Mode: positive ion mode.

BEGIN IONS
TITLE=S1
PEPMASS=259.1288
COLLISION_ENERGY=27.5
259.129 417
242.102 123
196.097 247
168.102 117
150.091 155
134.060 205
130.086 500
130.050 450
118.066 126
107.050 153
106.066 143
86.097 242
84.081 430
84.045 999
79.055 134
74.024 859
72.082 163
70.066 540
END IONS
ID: C11H19N2O5+; most likely C11H18N2O5 as [M+H]+. No structure assigned. Class: Carboxylic acids and derivatives. Confidence 0.85.
Ranked candidates for C11H18N2O5 [M+H]+: 12% C=C(C)CC(NC(=O)CCC(N)C(=O)O)C(=O)O (in silico) | 88% something else
Peaks: 259.129 C11H19N2O5+ (precursor) | 242.102 C11H16NO5+ | 196.097 C10H14NO3+ | 168.102 C9H14NO2+ | 150.091 C9H12NO+ | 134.060 C8H8NO+ | 130.086 C6H12NO2+ | 130.050 C5H8NO3+ | 118.066 C8H8N+ | 107.050 C7H7O+ | 106.066 C7H8N+ | 86.097 C5H12N+ | 84.081 C5H10N+ | 84.045 C4H6NO+ | 79.055 C6H7+ | 74.024 C2H4NO2+ | 72.082 C4H10N+ | 70.066 C4H8N+

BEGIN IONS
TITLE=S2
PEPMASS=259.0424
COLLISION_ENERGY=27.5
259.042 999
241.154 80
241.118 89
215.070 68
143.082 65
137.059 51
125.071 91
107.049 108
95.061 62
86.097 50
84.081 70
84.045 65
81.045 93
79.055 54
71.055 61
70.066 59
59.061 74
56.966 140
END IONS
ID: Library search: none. No confident formula. Fragments with one fitting formula: 107.049 C7H7O+, 95.061 C5H7N2+, 81.045 C4H5N2+, 79.055 C6H7+.

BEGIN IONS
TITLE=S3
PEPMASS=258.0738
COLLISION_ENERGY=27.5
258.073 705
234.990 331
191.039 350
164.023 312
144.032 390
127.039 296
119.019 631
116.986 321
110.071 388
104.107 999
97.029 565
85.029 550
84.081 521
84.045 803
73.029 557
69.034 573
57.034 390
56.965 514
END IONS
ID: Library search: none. No confident formula. Fragments with one fitting formula: 127.039 C6H7O3+, 110.071 C5H8N3+, 104.107 C5H14NO+, 97.029 C5H5O2+, 85.029 C4H5O2+, 84.081 C5H10N+, 84.045 C4H6NO+, 73.029 C3H5O2+, 69.034 C4H5O+. Often a marker: 110.071 (histidine immonium), 104.107 (choline), 84.081 (lysine or pipecolate immonium); isomers are possible.

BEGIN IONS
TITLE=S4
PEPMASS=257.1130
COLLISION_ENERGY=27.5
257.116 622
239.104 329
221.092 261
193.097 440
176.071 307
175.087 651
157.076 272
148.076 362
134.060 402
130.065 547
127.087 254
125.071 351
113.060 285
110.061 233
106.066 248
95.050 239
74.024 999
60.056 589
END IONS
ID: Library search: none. No confident formula. Mass differences fit H2O to 239.104, 2 H2O to 221.092, CH2O2 + H2O to 193.097, C5H8O4 to 125.071. Fragments with one fitting formula: 127.087 C6H11N2O+, 125.071 C6H9N2O+, 113.060 C6H9O2+, 110.061 C6H8NO+, 106.066 C7H8N+, 95.050 C6H7O+.

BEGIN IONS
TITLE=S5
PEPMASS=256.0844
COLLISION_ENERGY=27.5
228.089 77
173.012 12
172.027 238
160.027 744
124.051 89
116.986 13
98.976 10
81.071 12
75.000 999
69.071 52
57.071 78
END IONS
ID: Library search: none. No confident formula. Fragments with one fitting formula: 124.051 C5H6N3O+, 69.071 C5H9+.

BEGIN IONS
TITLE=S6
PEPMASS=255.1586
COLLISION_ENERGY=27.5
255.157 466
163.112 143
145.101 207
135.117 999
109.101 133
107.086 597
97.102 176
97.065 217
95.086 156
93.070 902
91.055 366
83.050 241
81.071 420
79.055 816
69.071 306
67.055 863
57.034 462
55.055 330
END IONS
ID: C14H23O4+; most likely C14H22O4 as [M+H]+. No structure assigned. Confidence 0.72.
Peaks: 255.157 C14H23O4+ (precursor) | 163.112 C11H15O+ | 145.101 C11H13+ | 135.117 C10H15+ | 109.101 C8H13+ | 107.086 C8H11+ | 97.102 C7H13+ | 97.065 C6H9O+ | 95.086 C7H11+ | 93.070 C7H9+ | 91.055 C7H7+ | 83.050 C5H7O+ | 81.071 C6H9+ | 79.055 C6H7+ | 69.071 C5H9+ | 67.055 C5H7+ | 57.034 C3H5O+ | 55.055 C4H7+

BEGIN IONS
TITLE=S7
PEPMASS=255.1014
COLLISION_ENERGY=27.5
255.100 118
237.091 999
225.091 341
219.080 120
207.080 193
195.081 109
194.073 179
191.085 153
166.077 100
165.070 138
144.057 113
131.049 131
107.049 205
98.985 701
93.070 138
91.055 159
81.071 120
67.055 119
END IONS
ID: C16H15O3+; most likely C16H14O3 as [M+H]+. No structure assigned. Confidence 0.84.
Ranked candidates for C16H14O3 [M+H]+: 16% 4-[5-(hydroxymethyl)-3-methyl-1-benzofuran-2-yl]phenol, Cc1c(-c2ccc(O)cc2)oc2ccc(CO)cc12 | 5% [3-(hydroxymethyl)benzo[b][1]benzoxepin-8-yl]methanol, OCc1ccc2c(c1)C=Cc1cc(CO)ccc1O2 | 79% something else
Peaks: 255.100 C16H15O3+ (precursor) | 237.091 C16H13O2+ | 225.091 C15H13O2+ | 207.080 C15H11O+ | 195.081 C14H11O+ | 194.073 C14H10O+• | 191.085 C15H11+ | 166.077 C13H10+• | 165.070 C13H9+ | 144.057 C10H8O+• | 131.049 C9H7O+ | 107.049 C7H7O+ | 93.070 C7H9+ | 91.055 C7H7+ | 81.071 C6H9+ | 67.055 C5H7+

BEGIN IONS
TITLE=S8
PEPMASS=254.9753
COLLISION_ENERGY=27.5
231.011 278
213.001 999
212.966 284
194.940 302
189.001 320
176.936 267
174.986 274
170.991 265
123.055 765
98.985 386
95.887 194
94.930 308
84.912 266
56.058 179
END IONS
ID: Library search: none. No confident formula. Mass differences fit C2H2O to 212.966.

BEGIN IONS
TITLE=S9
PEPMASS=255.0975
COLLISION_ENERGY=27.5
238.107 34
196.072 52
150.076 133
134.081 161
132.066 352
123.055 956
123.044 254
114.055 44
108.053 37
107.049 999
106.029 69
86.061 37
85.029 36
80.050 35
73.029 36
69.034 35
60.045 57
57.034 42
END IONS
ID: Likely Nicotinamide riboside, NC(=O)c1ccc[n+](C2OC(CO)C(O)C2O)c1 (C11H15N2O5, [M]+). Confidence 0.84.
Ranked candidates for C11H15N2O5 [M]+: 84% Nicotinamide riboside, NC(=O)c1ccc[n+](C2OC(CO)C(O)C2O)c1 | 5% NC(=O)c1ccc[n+](C2(CO)OCC(O)C2O)c1 | 11% something else
Peaks: 150.076 C5H12NO4+ | 134.081 C5H12NO3+ | 132.066 C5H10NO3+ | 123.055 C6H7N2O+ | 123.044 C7H7O2+ | 114.055 C5H8NO2+ | 107.049 C7H7O+ | 106.029 C6H4NO+ | 60.045 C2H6NO+ | 57.034 C3H5O+

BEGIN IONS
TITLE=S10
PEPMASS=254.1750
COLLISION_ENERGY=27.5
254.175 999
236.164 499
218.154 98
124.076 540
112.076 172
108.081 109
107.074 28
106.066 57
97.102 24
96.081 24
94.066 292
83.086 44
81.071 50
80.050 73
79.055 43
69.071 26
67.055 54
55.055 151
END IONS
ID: Tentatively 8-[1-(2-hydroxyethyl)pyrrol-2-yl]octanoic acid, O=C(O)CCCCCCCc1cccn1CCO or a related isomer (C14H23NO3, [M+H]+). Confidence 0.50.
Ranked candidates for C14H23NO3 [M+H]+: 35% 8-[1-(2-hydroxyethyl)pyrrol-2-yl]octanoic acid, O=C(O)CCCCCCCc1cccn1CCO | 65% something else
Peaks: 254.175 C14H24NO3+ (precursor) | 236.164 C14H22NO2+ | 218.154 C14H20NO+ | 124.076 C7H10NO+ | 112.076 C6H10NO+ | 108.081 C7H10N+ | 106.066 C7H8N+ | 97.102 C7H13+ | 96.081 C6H10N+ | 94.066 C6H8N+ | 83.086 C6H11+ | 81.071 C6H9+ | 80.050 C5H6N+ | 79.055 C6H7+ | 69.071 C5H9+ | 67.055 C5H7+ | 55.055 C4H7+

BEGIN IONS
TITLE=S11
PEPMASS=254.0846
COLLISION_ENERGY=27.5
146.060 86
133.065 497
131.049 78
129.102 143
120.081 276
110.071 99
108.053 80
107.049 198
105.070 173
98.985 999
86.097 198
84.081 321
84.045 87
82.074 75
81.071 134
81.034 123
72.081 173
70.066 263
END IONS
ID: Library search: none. No confident formula. Fragments with one fitting formula: 146.060 C9H8NO+, 133.065 C9H9O+, 131.049 C9H7O+, 120.081 C8H10N+, 107.049 C7H7O+, 105.070 C8H9+, 86.097 C5H12N+, 84.081 C5H10N+, 84.045 C4H6NO+, 81.071 C6H9+, 81.034 C5H5O+, 72.081 C4H10N+. Often a marker: 120.081 (phenylalanine immonium), 86.097 (leucine or isoleucine immonium), 84.081 (lysine or pipecolate immonium); isomers are possible.

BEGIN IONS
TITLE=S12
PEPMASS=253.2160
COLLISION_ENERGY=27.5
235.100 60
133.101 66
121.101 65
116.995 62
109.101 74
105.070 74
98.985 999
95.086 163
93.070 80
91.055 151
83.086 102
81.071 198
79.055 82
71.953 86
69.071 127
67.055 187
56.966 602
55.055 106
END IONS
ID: Composition C16H29O2+; not identified further.

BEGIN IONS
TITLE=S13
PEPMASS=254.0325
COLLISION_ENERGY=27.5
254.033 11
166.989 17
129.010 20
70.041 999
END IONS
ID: C10H9ClN3O3+; most likely C10H8ClN3O3 as [M+H]+. No structure assigned. Confidence 0.83.

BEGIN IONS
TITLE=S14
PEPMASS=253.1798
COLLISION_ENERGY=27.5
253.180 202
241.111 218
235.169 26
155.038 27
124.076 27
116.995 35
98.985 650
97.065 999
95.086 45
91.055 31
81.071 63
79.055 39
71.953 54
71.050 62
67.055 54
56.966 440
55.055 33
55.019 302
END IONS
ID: Composition C15H25O3+; not identified further.

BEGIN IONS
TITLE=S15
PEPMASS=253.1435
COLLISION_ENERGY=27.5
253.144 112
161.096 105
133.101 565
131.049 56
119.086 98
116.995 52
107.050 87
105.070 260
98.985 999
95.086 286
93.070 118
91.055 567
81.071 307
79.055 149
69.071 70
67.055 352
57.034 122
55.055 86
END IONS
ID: Composition C14H21O4+; not identified further. Confidence 0.99.
Peaks: 253.144 C14H21O4+ (precursor) | 161.096 C11H13O+ | 133.101 C10H13+ | 131.049 C9H7O+ | 119.086 C9H11+ | 107.050 C7H7O+ | 105.070 C8H9+ | 95.086 C7H11+ | 93.070 C7H9+ | 91.055 C7H7+ | 81.071 C6H9+ | 79.055 C6H7+ | 69.071 C5H9+ | 67.055 C5H7+ | 57.034 C3H5O+ | 55.055 C4H7+

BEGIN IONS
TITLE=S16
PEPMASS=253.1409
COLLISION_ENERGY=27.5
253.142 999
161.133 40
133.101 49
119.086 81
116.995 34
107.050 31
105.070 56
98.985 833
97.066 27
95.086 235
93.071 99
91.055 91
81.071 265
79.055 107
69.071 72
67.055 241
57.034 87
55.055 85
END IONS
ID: C12H22NaO4+; most likely C12H22O4 as [M+Na]+. No structure assigned. Confidence 0.78.
Peaks: 253.142 C12H22NaO4+ (precursor) | 161.133 C12H17+ | 133.101 C10H13+ | 119.086 C9H11+ | 105.070 C8H9+ | 95.086 C7H11+ | 93.071 C7H9+ | 91.055 C7H7+ | 81.071 C6H9+ | 79.055 C6H7+ | 69.071 C5H9+ | 67.055 C5H7+ | 57.034 C3H5O+ | 55.055 C4H7+

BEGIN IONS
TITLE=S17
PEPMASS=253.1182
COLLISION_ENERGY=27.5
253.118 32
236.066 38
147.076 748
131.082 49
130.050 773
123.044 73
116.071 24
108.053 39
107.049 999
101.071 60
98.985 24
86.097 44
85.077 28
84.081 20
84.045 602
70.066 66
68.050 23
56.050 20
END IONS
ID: Tentatively NC(CCC(=O)NCc1ccccc1O)C(=O)O or a related isomer (C12H16N2O4, [M+H]+). Class: Carboxylic acids and derivatives. Confidence 0.51.
Ranked candidates for C12H16N2O4 [M+H]+: 30% NC(CCC(=O)NCc1ccc(O)cc1)C(=O)O | 7% NC(CCC(=O)NCc1ccccc1O)C(=O)O | 63% something else
Peaks: 253.118 C12H17N2O4+ (precursor) | 147.076 C5H11N2O3+ | 131.082 C5H11N2O2+ | 130.050 C5H8NO3+ | 123.044 C7H7O2+ | 107.049 C7H7O+ | 101.071 C4H9N2O+ | 86.097 C5H12N+ | 84.045 C4H6NO+ | 70.066 C4H8N+

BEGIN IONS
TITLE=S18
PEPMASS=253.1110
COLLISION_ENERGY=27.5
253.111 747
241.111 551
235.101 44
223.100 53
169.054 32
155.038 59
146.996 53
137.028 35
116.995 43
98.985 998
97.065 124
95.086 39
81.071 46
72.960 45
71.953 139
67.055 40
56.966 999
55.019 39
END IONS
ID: Likely calcium adduct ion: CaC12H21O3+. Confidence 0.58.

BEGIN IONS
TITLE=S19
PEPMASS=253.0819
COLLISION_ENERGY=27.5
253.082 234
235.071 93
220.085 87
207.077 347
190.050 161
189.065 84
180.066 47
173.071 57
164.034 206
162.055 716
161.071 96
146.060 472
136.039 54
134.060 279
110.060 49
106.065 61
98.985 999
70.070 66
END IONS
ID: C11H13N2O5+; most likely C11H12N2O5 as [M+H]+. No structure assigned. Confidence 0.95.
Peaks: 253.082 C11H13N2O5+ (precursor) | 235.071 C11H11N2O4+ | 207.077 C10H11N2O3+ | 190.050 C10H8NO3+ | 189.065 C10H9N2O2+ | 180.066 C9H10NO3+ | 173.071 C10H9N2O+ | 164.034 C8H6NO3+ | 162.055 C9H8NO2+ | 161.071 C9H9N2O+ | 146.060 C9H8NO+ | 136.039 C7H6NO2+ | 134.060 C8H8NO+ | 110.060 C6H8NO+ | 106.065 C7H8N+

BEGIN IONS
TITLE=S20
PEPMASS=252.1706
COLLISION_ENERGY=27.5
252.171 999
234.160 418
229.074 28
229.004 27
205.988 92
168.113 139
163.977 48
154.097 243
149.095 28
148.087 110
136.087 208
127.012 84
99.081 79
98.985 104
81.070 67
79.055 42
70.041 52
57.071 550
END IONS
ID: Ion formula probably C13H22N3O2+. Confidence 0.59.
Peaks: 252.171 C13H22N3O2+ (precursor) | 234.160 C13H20N3O+ | 168.113 C8H14N3O+ | 154.097 C7H12N3O+ | 148.087 C8H10N3+ | 136.087 C7H10N3+ | 99.081 C6H11O+ | 81.070 C6H9+ | 79.055 C6H7+ | 57.071 C4H9+

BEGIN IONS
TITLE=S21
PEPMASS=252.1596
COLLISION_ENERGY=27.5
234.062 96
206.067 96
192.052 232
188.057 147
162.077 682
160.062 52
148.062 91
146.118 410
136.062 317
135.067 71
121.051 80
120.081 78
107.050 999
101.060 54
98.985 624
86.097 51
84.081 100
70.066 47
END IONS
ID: C14H22NO3+; most likely C14H21NO3 as [M+H]+. No structure assigned. Some main peaks are unassigned, so the spectrum may be mixed.

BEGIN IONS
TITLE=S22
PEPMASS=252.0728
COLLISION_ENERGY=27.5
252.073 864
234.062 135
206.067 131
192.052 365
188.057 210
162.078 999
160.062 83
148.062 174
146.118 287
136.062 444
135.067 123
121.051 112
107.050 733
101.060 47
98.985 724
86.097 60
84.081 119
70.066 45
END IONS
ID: [M+H]+ of C9H9N5O4; best candidate, uncertain: 2-(9H-purin-6-ylamino)butanedioic acid, O=C(O)CC(Nc1ncnc2[nH]cnc12)C(=O)O. Class: Carboxylic acids and derivatives. Confidence 0.64.
Ranked candidates for C9H9N5O4 [M+H]+: 64% 2-(9H-purin-6-ylamino)butanedioic acid, O=C(O)CC(Nc1ncnc2[nH]cnc12)C(=O)O | 36% something else
Peaks: 252.073 C9H10N5O4+ (precursor) | 234.062 C9H8N5O3+ | 206.067 C8H8N5O2+ | 192.052 C7H6N5O2+ | 188.057 C8H6N5O+ | 162.078 C7H8N5+ | 148.062 C6H6N5+ | 136.062 C5H6N5+ | 135.067 C6H7N4+ | 121.051 C5H5N4+

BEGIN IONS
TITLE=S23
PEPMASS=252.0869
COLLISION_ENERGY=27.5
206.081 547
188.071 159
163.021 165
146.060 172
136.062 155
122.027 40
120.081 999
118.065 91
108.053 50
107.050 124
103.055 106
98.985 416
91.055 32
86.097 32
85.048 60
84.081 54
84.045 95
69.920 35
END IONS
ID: [M+H]+ of C12H13NO5; best candidate, uncertain: n-carboxyacetyl-d-phenylalanine, O=C(O)CC(=O)NC(Cc1ccccc1)C(=O)O. Class: Carboxylic acids and derivatives. Confidence 0.70.
Ranked candidates for C12H13NO5 [M+H]+: 70% n-carboxyacetyl-d-phenylalanine, O=C(O)CC(=O)NC(Cc1ccccc1)C(=O)O | 30% something else
Peaks: 206.081 C11H12NO3+ | 188.071 C11H10NO2+ | 146.060 C9H8NO+ | 120.081 C8H10N+ | 118.065 C8H8N+ | 107.050 C7H7O+ | 103.055 C8H7+ | 84.081 C5H10N+ | 84.045 C4H6NO+

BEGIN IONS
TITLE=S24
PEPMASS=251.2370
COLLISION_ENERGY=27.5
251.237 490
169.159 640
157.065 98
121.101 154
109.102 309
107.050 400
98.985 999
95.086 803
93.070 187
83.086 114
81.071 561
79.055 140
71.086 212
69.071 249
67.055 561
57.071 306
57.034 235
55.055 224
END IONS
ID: C17H31O+; most likely C17H30O as [M+H]+. No structure assigned. Class: Organooxygen compounds. Confidence 0.82.
Ranked candidates for C17H30O [M+H]+: 11% CCCCCCCCC(=O)C=CC1CCCCC1 (in silico) | 89% something else
Peaks: 251.237 C17H31O+ (precursor) | 169.159 C11H21O+ | 121.101 C9H13+ | 109.102 C8H13+ | 95.086 C7H11+ | 93.070 C7H9+ | 83.086 C6H11+ | 81.071 C6H9+ | 79.055 C6H7+ | 71.086 C5H11+ | 69.071 C5H9+ | 67.055 C5H7+ | 57.071 C4H9+ | 57.034 C3H5O+ | 55.055 C4H7+

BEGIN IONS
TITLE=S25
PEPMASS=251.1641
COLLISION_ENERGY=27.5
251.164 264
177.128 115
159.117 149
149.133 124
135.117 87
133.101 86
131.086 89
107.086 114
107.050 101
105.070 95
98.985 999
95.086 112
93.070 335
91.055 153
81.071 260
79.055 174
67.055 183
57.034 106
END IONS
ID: Composition C15H23O3+; not identified further. Confidence 1.00.
Peaks: 251.164 C15H23O3+ (precursor) | 177.128 C12H17O+ | 159.117 C12H15+ | 149.133 C11H17+ | 135.117 C10H15+ | 133.101 C10H13+ | 131.086 C10H11+ | 107.086 C8H11+ | 107.050 C7H7O+ | 105.070 C8H9+ | 95.086 C7H11+ | 93.070 C7H9+ | 91.055 C7H7+ | 81.071 C6H9+ | 79.055 C6H7+ | 67.055 C5H7+ | 57.034 C3H5O+

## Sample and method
Study organism: Cucurbita moschata
Instrument: Q Exactive
Data set: Reference metabolome of Cucurbita moschata, several tissues, redundant spectra removed
